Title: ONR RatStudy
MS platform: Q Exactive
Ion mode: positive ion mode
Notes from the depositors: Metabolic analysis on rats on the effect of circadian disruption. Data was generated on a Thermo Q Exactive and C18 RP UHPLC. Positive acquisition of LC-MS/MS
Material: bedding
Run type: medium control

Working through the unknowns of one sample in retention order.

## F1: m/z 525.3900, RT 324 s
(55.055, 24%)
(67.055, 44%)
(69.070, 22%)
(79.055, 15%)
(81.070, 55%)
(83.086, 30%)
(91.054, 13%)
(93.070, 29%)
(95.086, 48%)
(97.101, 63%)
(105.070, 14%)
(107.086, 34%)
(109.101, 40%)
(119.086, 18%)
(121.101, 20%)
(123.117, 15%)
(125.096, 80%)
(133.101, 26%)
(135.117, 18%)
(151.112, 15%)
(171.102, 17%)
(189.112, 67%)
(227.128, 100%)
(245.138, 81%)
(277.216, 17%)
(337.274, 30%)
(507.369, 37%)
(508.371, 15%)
Small ions: 135.117 C10H15+, 133.101 C10H13+, 123.117 C9H15+, 121.101 C9H13+, 119.086 C9H11+, 109.101 C8H13+, 107.086 C8H11+, 105.070 C8H9+, 97.101 C7H13+, 95.086 C7H11+, 93.070 C7H9+, 91.054 C7H7+, 83.086 C6H11+, 81.070 C6H9+, 79.055 C6H7+, 69.070 C5H9+, 67.055 C5H7+, 55.055 C4H7+. Candidate ion formulas, none certain: C29H53N2O6+ (95% of fragment height). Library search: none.

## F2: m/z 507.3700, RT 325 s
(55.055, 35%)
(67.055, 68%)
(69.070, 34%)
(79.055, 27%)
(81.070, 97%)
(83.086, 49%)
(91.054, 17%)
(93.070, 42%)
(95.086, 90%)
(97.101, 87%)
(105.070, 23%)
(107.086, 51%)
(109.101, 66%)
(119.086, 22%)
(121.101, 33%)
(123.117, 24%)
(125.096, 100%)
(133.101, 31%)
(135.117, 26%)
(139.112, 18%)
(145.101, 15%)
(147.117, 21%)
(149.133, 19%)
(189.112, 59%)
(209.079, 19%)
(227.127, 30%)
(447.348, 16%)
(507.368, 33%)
Best ion formula, uncertain: C30H51O6+.
Assigned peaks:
507.368 C30H51O6+ (precursor)
447.348 C28H47O4+
227.127 C12H19O4+
189.112 C9H17O4+
149.133 C11H17+
147.117 C11H15+
145.101 C11H13+
139.112 C9H15O+
135.117 C10H15+
133.101 C10H13+
125.096 C8H13O+
123.117 C9H15+
121.101 C9H13+
119.086 C9H11+
109.101 C8H13+
107.086 C8H11+
105.070 C8H9+
97.101 C7H13+
95.086 C7H11+
93.070 C7H9+
91.054 C7H7+
83.086 C6H11+
81.070 C6H9+
79.055 C6H7+
69.070 C5H9+
67.055 C5H7+
55.055 C4H7+

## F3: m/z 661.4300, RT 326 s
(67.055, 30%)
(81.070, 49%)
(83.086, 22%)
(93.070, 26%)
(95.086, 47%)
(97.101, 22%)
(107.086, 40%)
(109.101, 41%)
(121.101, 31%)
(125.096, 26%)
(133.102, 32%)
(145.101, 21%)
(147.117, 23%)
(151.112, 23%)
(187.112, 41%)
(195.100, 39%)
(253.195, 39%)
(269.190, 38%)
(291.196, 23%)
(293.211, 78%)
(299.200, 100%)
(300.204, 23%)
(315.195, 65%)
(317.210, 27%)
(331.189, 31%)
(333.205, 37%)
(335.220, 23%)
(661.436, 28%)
Best ion formula, uncertain: C38H61O9+.
Assigned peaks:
661.436 C38H61O9+ (precursor)
333.205 C20H29O4+
331.189 C20H27O4+
317.210 C20H29O3+
315.195 C20H27O3+
299.200 C20H27O2+
293.211 C18H29O3+
291.196 C18H27O3+
269.190 C19H25O+
253.195 C19H25+
187.112 C13H15O+
151.112 C10H15O+
147.117 C11H15+
145.101 C11H13+
133.102 C10H13+
125.096 C8H13O+
121.101 C9H13+
109.101 C8H13+
107.086 C8H11+
97.101 C7H13+
95.086 C7H11+
93.070 C7H9+
83.086 C6H11+
81.070 C6H9+
67.055 C5H7+

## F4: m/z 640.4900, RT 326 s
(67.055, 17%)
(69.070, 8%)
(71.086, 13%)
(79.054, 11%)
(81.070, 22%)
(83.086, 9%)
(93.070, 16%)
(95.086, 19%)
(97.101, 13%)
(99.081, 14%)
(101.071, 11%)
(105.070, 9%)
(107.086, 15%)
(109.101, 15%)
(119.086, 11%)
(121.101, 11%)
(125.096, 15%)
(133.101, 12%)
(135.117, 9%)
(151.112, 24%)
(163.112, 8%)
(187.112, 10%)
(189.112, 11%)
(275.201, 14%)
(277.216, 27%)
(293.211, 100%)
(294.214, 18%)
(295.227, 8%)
Small ions: 135.117 C10H15+, 133.101 C10H13+, 121.101 C9H13+, 119.086 C9H11+, 109.101 C8H13+, 107.086 C8H11+, 105.070 C8H9+, 101.071 C4H9N2O+, 97.101 C7H13+, 95.086 C7H11+, 93.070 C7H9+, 83.086 C6H11+, 81.070 C6H9+, 79.054 C6H7+, 71.086 C5H11+, 69.070 C5H9+, 67.055 C5H7+. No formula scored well. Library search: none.

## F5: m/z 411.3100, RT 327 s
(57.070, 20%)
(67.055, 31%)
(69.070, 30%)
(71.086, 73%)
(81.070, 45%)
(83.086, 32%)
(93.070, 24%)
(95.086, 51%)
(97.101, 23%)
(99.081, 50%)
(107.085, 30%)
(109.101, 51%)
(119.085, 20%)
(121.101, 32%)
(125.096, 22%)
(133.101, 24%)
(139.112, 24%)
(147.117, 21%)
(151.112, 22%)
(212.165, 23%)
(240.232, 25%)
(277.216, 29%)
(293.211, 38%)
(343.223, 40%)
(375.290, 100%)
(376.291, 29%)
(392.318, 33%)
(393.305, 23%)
Likely formula C24H42O5 ([M+H]+, ion C24H43O5+).
Assigned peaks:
375.290 C24H39O3+
293.211 C18H29O3+
277.216 C18H29O2+
151.112 C10H15O+
147.117 C11H15+
139.112 C9H15O+
133.101 C10H13+
125.096 C8H13O+
121.101 C9H13+
119.085 C9H11+
109.101 C8H13+
107.085 C8H11+
99.081 C6H11O+
97.101 C7H13+
95.086 C7H11+
93.070 C7H9+
83.086 C6H11+
81.070 C6H9+
71.086 C5H11+
69.070 C5H9+
67.055 C5H7+
57.070 C4H9+

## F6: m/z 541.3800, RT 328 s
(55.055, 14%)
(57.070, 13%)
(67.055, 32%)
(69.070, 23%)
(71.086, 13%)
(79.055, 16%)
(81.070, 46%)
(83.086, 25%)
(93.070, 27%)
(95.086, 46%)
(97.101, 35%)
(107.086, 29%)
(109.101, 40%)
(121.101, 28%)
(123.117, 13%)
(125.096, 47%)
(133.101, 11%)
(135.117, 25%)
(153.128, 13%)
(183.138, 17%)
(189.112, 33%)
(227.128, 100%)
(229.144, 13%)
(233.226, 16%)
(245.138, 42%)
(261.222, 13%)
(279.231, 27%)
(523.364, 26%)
Small ions: 135.117 C10H15+, 133.101 C10H13+, 123.117 C9H15+, 121.101 C9H13+, 109.101 C8H13+, 107.086 C8H11+, 97.101 C7H13+, 95.086 C7H11+, 93.070 C7H9+, 83.086 C6H11+, 81.070 C6H9+, 79.055 C6H7+, 71.086 C5H11+, 69.070 C5H9+, 67.055 C5H7+, 57.070 C4H9+, 55.055 C4H7+. No formula scored well. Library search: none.

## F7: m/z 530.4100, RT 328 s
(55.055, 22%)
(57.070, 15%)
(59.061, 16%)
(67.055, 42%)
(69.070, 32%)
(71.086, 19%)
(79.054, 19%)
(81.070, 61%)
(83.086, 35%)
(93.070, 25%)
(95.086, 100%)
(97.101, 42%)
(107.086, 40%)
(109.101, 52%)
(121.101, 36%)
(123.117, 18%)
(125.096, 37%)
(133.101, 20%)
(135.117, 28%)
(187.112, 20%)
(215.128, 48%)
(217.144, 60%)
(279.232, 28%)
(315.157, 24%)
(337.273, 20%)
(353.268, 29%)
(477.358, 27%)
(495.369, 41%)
Small ions: 135.117 C10H15+, 133.101 C10H13+, 123.117 C9H15+, 121.101 C9H13+, 109.101 C8H13+, 107.086 C8H11+, 97.101 C7H13+, 95.086 C7H11+, 93.070 C7H9+, 83.086 C6H11+, 81.070 C6H9+, 79.054 C6H7+, 71.086 C5H11+, 69.070 C5H9+, 67.055 C5H7+, 59.061 C2H7N2+, 57.070 C4H9+, 55.055 C4H7+. No formula scored well. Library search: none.

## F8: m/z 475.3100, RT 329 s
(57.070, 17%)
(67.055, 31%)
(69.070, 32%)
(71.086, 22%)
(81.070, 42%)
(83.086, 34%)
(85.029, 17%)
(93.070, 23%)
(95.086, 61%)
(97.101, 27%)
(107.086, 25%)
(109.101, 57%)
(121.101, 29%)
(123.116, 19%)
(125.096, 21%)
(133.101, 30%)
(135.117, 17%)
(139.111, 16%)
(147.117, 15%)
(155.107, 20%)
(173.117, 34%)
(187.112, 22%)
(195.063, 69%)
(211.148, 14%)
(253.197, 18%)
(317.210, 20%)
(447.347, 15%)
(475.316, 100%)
Small ions: 147.117 C11H15+, 135.117 C10H15+, 133.101 C10H13+, 123.116 C9H15+, 121.101 C9H13+, 109.101 C8H13+, 107.086 C8H11+, 97.101 C7H13+, 95.086 C7H11+, 93.070 C7H9+, 85.029 C4H5O2+, 83.086 C6H11+, 81.070 C6H9+, 71.086 C5H11+, 69.070 C5H9+, 67.055 C5H7+, 57.070 C4H9+. No formula scored well. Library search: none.

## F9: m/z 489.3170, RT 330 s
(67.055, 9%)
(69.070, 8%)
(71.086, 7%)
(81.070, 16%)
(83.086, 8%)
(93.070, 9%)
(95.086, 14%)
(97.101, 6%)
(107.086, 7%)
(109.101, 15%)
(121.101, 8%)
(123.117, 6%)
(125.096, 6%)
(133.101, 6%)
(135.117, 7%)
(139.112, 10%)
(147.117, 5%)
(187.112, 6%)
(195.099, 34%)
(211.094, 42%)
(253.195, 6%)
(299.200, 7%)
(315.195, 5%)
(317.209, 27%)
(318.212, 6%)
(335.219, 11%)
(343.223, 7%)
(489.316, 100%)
Small ions: 147.117 C11H15+, 135.117 C10H15+, 133.101 C10H13+, 123.117 C9H15+, 121.101 C9H13+, 109.101 C8H13+, 107.086 C8H11+, 97.101 C7H13+, 95.086 C7H11+, 93.070 C7H9+, 83.086 C6H11+, 81.070 C6H9+, 71.086 C5H11+, 69.070 C5H9+, 67.055 C5H7+. Candidate ion formulas, none certain: C27H46NaO6+ (96% of fragment height). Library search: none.

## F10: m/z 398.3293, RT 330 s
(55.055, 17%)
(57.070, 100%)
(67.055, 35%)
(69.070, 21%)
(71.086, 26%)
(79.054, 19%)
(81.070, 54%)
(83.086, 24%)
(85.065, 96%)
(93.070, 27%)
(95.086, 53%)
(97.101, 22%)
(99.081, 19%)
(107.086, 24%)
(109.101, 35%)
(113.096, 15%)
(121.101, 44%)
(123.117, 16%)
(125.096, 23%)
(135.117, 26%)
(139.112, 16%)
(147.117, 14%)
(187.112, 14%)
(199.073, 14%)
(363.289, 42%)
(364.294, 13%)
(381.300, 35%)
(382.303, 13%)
Small ions: 147.117 C11H15+, 135.117 C10H15+, 123.117 C9H15+, 121.101 C9H13+, 109.101 C8H13+, 107.086 C8H11+, 97.101 C7H13+, 95.086 C7H11+, 93.070 C7H9+, 83.086 C6H11+, 81.070 C6H9+, 79.054 C6H7+, 71.086 C5H11+, 69.070 C5H9+, 67.055 C5H7+, 57.070 C4H9+, 55.055 C4H7+. No formula scored well. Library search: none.

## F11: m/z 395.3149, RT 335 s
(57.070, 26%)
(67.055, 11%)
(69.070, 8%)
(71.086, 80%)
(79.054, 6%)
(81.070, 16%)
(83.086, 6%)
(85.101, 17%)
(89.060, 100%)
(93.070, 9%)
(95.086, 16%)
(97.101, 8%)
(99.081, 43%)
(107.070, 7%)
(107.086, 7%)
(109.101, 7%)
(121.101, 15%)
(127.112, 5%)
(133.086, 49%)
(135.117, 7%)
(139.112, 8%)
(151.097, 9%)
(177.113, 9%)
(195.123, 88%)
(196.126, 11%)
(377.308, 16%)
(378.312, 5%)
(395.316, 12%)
Likely formula C24H42O4 ([M+H]+, ion C24H43O4+).
Assigned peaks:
395.316 C24H43O4+ (precursor)
151.097 C6H15O4+
139.112 C9H15O+
135.117 C10H15+
127.112 C8H15O+
121.101 C9H13+
109.101 C8H13+
107.086 C8H11+
107.070 C4H11O3+
99.081 C6H11O+
97.101 C7H13+
95.086 C7H11+
93.070 C7H9+
85.101 C6H13+
83.086 C6H11+
81.070 C6H9+
79.054 C6H7+
71.086 C5H11+
69.070 C5H9+
67.055 C5H7+
57.070 C4H9+

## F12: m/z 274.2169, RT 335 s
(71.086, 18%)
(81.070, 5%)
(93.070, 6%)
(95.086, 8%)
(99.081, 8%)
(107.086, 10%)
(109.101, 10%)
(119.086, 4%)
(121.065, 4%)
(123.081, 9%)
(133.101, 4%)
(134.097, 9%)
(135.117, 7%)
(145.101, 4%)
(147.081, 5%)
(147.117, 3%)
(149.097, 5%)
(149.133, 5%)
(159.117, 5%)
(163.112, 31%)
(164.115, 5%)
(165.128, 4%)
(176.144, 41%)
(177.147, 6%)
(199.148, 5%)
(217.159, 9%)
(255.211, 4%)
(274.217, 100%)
Best ion formula, uncertain: C18H28NO+.
Assigned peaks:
274.217 C18H28NO+ (precursor)
217.159 C15H21O+
199.148 C15H19+
176.144 C12H18N+
165.128 C11H17O+
163.112 C11H15O+
159.117 C12H15+
149.133 C11H17+
149.097 C10H13O+
147.117 C11H15+
147.081 C10H11O+
145.101 C11H13+
135.117 C10H15+
134.097 C9H12N+
133.101 C10H13+
123.081 C8H11O+
121.065 C8H9O+
119.086 C9H11+
109.101 C8H13+
107.086 C8H11+
99.081 C6H11O+
95.086 C7H11+
93.070 C7H9+
81.070 C6H9+
71.086 C5H11+

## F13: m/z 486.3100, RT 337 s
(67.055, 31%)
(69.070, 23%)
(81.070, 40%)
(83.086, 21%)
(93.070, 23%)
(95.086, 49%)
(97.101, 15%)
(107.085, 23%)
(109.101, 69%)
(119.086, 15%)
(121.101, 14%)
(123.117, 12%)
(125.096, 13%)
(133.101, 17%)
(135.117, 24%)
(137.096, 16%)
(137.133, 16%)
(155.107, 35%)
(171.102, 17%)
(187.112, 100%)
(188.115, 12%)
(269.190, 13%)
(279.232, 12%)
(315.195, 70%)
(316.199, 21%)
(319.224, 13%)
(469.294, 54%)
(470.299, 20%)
Small ions: 171.102 C9H15O3+, 137.133 C10H17+, 135.117 C10H15+, 133.101 C10H13+, 123.117 C9H15+, 121.101 C9H13+, 119.086 C9H11+, 109.101 C8H13+, 107.085 C8H11+, 97.101 C7H13+, 95.086 C7H11+, 93.070 C7H9+, 83.086 C6H11+, 81.070 C6H9+, 69.070 C5H9+, 67.055 C5H7+. No formula scored well. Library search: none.

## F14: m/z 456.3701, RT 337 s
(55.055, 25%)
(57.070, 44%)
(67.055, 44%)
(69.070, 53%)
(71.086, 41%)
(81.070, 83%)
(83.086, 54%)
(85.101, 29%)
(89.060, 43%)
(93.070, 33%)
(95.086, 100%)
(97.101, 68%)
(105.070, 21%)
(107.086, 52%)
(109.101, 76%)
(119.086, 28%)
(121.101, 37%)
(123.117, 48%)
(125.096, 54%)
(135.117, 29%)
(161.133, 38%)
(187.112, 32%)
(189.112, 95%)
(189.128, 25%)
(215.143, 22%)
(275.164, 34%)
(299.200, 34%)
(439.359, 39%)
Small ions: 161.133 C12H17+, 135.117 C10H15+, 123.117 C9H15+, 121.101 C9H13+, 119.086 C9H11+, 109.101 C8H13+, 107.086 C8H11+, 105.070 C8H9+, 97.101 C7H13+, 95.086 C7H11+, 93.070 C7H9+, 89.060 C4H9O2+, 85.101 C6H13+, 83.086 C6H11+, 81.070 C6H9+, 71.086 C5H11+, 69.070 C5H9+, 67.055 C5H7+, 57.070 C4H9+, 55.055 C4H7+. No formula scored well. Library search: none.

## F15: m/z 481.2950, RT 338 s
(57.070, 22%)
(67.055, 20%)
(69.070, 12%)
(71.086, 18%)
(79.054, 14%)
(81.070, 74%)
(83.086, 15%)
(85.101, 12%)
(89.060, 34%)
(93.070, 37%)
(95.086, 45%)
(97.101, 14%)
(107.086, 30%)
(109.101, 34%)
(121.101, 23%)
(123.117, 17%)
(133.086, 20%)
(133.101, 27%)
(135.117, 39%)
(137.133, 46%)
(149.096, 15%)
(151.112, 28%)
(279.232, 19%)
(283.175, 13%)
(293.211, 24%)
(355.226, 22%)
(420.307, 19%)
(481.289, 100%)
Small ions: 137.133 C10H17+, 135.117 C10H15+, 133.101 C10H13+, 123.117 C9H15+, 121.101 C9H13+, 109.101 C8H13+, 107.086 C8H11+, 97.101 C7H13+, 95.086 C7H11+, 93.070 C7H9+, 89.060 C4H9O2+, 85.101 C6H13+, 83.086 C6H11+, 81.070 C6H9+, 79.054 C6H7+, 71.086 C5H11+, 69.070 C5H9+, 67.055 C5H7+, 57.070 C4H9+. No formula scored well. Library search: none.

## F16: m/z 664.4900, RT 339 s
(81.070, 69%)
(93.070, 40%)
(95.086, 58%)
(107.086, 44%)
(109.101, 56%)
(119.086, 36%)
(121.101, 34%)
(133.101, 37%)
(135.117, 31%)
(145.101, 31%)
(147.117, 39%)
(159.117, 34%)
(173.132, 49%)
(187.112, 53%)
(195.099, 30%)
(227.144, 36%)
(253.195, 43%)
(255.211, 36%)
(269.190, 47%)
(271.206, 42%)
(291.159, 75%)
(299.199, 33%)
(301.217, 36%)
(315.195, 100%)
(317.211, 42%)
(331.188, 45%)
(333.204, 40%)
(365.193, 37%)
Small ions: 173.132 C13H17+, 159.117 C12H15+, 147.117 C11H15+, 145.101 C11H13+, 135.117 C10H15+, 133.101 C10H13+, 121.101 C9H13+, 119.086 C9H11+, 109.101 C8H13+, 107.086 C8H11+, 95.086 C7H11+, 93.070 C7H9+, 81.070 C6H9+. Candidate ion formulas, none certain: C37H66N3O7+ (100% of fragment height). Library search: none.

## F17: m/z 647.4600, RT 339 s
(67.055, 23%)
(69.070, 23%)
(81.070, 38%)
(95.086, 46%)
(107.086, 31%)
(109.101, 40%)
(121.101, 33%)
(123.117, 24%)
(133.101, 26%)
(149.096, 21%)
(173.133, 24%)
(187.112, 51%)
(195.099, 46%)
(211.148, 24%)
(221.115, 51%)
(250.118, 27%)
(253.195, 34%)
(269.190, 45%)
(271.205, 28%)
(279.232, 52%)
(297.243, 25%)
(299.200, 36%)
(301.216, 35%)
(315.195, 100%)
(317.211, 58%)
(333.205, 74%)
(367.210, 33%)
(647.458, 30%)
Small ions: 173.133 C13H17+, 133.101 C10H13+, 123.117 C9H15+, 121.101 C9H13+, 109.101 C8H13+, 107.086 C8H11+, 95.086 C7H11+, 81.070 C6H9+, 69.070 C5H9+, 67.055 C5H7+. No formula scored well. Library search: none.

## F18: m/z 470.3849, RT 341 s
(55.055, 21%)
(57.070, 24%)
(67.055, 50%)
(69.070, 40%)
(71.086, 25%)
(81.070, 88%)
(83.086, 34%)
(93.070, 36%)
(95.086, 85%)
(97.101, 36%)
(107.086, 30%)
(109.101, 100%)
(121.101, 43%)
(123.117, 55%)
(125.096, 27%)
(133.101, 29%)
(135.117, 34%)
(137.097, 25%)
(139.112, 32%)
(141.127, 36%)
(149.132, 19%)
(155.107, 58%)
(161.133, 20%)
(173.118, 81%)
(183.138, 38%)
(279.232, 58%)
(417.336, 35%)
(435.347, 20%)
Precursor loses H2O + NH3 to 435.347. Candidate ion formulas, none certain: C27H52NO5+ (100% of fragment height). Under C27H52NO5+: peaks explained: 435.347 C27H47O4+, 417.336 C27H45O3+, 279.232 C18H31O2+, 183.138 C11H19O2+, 173.118 C9H17O3+, 161.133 C12H17+, 155.107 C9H15O2+, 149.132 C11H17+, 141.127 C9H17O+, 139.112 C9H15O+, 137.097 C9H13O+, 135.117 C10H15+, 133.101 C10H13+, 125.096 C8H13O+, 123.117 C9H15+, 121.101 C9H13+, 109.101 C8H13+, 107.086 C8H11+, 97.101 C7H13+, 95.086 C7H11+, 93.070 C7H9+, 83.086 C6H11+, 81.070 C6H9+, 71.086 C5H11+, 69.070 C5H9+, 67.055 C5H7+, 57.070 C4H9+, 55.055 C4H7+. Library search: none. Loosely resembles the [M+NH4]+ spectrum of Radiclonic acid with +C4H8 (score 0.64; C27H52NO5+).

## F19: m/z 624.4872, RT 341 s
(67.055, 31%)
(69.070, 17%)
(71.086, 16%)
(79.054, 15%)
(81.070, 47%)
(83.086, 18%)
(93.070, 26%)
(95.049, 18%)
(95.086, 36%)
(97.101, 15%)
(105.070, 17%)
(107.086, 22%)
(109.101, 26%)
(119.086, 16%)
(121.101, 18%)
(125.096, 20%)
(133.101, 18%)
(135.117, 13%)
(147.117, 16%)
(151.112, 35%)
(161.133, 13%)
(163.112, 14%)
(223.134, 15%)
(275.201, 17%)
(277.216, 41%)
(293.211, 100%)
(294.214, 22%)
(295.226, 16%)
Small ions: 161.133 C12H17+, 147.117 C11H15+, 135.117 C10H15+, 133.101 C10H13+, 121.101 C9H13+, 119.086 C9H11+, 109.101 C8H13+, 107.086 C8H11+, 105.070 C8H9+, 97.101 C7H13+, 95.086 C7H11+, 93.070 C7H9+, 83.086 C6H11+, 81.070 C6H9+, 79.054 C6H7+, 71.086 C5H11+, 69.070 C5H9+, 67.055 C5H7+. No formula scored well. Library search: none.
